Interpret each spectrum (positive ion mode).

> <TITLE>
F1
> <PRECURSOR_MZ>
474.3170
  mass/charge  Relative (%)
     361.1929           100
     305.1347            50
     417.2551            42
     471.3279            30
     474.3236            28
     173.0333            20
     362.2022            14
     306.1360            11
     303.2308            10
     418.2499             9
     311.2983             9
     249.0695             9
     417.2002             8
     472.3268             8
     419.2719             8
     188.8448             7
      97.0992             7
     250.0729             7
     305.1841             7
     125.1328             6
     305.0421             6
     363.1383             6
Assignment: Fragments with one fitting formula: 125.1328 C9H17+. Retention 503 s.

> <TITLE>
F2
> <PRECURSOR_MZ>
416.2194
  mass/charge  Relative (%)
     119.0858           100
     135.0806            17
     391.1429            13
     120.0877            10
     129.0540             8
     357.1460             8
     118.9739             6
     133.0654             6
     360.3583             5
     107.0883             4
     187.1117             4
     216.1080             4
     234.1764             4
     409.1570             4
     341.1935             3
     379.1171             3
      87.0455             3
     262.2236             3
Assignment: Fragments with one fitting formula: 135.0806 C9H11O+, 119.0858 C9H11+. Retention 311 s.

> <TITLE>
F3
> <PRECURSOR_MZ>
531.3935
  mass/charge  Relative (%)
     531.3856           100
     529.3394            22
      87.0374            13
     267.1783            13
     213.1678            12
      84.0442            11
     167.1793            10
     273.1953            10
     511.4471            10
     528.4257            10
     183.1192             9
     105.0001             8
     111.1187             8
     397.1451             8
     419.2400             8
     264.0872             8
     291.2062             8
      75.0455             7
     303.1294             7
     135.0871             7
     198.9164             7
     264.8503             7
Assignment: Fragments with one fitting formula: 167.1793 C12H23+, 84.0442 C4H6NO+. Possible markers: 84.0442 (glutamate or glutamine fragment). Retention 549 s.

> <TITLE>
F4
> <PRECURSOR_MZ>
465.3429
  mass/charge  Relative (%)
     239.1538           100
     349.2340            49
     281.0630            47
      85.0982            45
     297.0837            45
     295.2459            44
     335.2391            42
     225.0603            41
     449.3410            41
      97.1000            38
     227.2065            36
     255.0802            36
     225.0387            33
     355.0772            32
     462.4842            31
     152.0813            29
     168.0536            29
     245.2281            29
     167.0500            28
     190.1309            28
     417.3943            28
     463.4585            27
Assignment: Fragments with one fitting formula: 152.0813 C7H10N3O+, 97.1000 C7H13+. Retention 507 s.

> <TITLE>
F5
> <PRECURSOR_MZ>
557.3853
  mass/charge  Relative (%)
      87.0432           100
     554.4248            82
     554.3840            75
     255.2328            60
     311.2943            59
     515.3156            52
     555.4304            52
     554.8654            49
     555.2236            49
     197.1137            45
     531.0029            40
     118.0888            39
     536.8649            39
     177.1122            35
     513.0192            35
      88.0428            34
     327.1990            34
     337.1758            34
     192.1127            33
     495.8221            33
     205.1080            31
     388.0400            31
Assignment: Fragments with one fitting formula: 87.0432 C4H7O2+. Retention 623 s.

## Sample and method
Source: Homo sapiens
MS platform: maXis impact HD
Sample: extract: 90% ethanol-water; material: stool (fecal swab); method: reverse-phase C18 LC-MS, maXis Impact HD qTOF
Title: American Gut Phase 1 - Metabolomics
